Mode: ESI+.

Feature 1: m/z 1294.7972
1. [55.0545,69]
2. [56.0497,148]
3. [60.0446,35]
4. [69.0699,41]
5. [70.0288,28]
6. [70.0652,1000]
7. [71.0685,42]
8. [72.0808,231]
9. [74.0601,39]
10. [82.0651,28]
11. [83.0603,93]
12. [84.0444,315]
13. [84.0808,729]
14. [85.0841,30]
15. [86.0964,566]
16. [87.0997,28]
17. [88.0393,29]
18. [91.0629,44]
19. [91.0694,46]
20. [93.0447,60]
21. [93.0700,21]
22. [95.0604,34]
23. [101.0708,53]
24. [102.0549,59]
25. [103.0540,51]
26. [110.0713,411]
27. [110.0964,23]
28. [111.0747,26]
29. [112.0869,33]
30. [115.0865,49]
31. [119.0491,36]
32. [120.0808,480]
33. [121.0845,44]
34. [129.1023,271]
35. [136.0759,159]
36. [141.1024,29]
By mass alone: 136.0759 C8H10NO+, 129.1023 C6H13N2O+, 110.0713 C5H8N3+, 103.0540 C8H7+, 102.0549 C4H8NO2+, 101.0708 C4H9N2O+, 93.0447 C5H5N2+, 86.0964 C5H12N+, 84.0808 C5H10N+, 84.0444 C4H6NO+, 83.0603 C4H7N2+, 72.0808 C4H10N+, 70.0652 C4H8N+, 56.0497 C3H6N+, 55.0545 C4H7+. Commonly read as 136.0759 (tyrosine immonium), 110.0713 (histidine immonium), 86.0964 (leucine or isoleucine immonium), though other structures fit. No confident formula. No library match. Retention 4.9 min.

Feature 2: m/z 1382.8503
1. [55.0544,80] = C4H7+
2. [56.0497,154] = C3H6N+
3. [60.0446,37]
4. [69.0699,39]
5. [70.0651,1000] = C4H8N+
6. [71.0685,53]
7. [72.0808,225] = C4H10N+
8. [74.0600,54] = C3H8NO+
9. [82.0651,28]
10. [83.0604,113] = C4H7N2+
11. [84.0444,312] = C4H6NO+
12. [84.0807,791] = C5H10N+
13. [85.0840,38]
14. [86.0964,544] = C5H12N+
15. [87.0997,24]
16. [88.0394,32]
17. [91.0660,82]
18. [93.0448,66] = C5H5N2+
19. [95.0605,33]
20. [101.0710,65] = C4H9N2O+
21. [102.0551,62] = C4H8NO2+
22. [103.0542,73] = C8H7+
23. [110.0713,494] = C5H8N3+
24. [110.0965,22]
25. [112.0871,36]
26. [115.0866,54] = C5H11N2O+
27. [119.0492,30]
28. [120.0808,482]
29. [121.0840,38]
30. [129.0659,21]
31. [129.1023,316] = C6H13N2O+
32. [130.1056,22]
33. [136.0758,165] = C8H10NO+
34. [141.1022,38]
35. [155.0816,23]
36. [169.0976,23]
Ion formula probably C72H112N13O14+. Another ion of the same compound would help confirm this. Retention 4.9 min.

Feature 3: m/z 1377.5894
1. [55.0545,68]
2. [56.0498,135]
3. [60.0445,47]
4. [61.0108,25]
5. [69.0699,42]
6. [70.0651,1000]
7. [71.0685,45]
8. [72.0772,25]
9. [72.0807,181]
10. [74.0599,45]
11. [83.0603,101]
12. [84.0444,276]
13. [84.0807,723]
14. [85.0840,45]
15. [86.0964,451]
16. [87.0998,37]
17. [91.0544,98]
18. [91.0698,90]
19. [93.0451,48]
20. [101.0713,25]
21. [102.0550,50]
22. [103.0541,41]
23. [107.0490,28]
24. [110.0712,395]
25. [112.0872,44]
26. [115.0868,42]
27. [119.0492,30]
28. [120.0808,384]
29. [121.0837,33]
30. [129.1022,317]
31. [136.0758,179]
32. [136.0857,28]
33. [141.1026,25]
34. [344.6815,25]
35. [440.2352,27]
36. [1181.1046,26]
By mass alone: 136.0758 C8H10NO+, 129.1022 C6H13N2O+, 110.0712 C5H8N3+, 91.0544 C7H7+, 86.0964 C5H12N+, 84.0807 C5H10N+, 84.0444 C4H6NO+, 83.0603 C4H7N2+, 72.0807 C4H10N+, 70.0651 C4H8N+, 56.0498 C3H6N+, 55.0545 C4H7+. Commonly read as 136.0758 (tyrosine immonium), 110.0712 (histidine immonium), 86.0964 (leucine or isoleucine immonium), though other structures fit. No confident formula. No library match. Retention 4.9 min.

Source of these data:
Species: Mus musculus
Instrument: Q Exactive
Extract: 70% methanol
Material: blood serum
Data set: BAAT knockout mouse metabolome
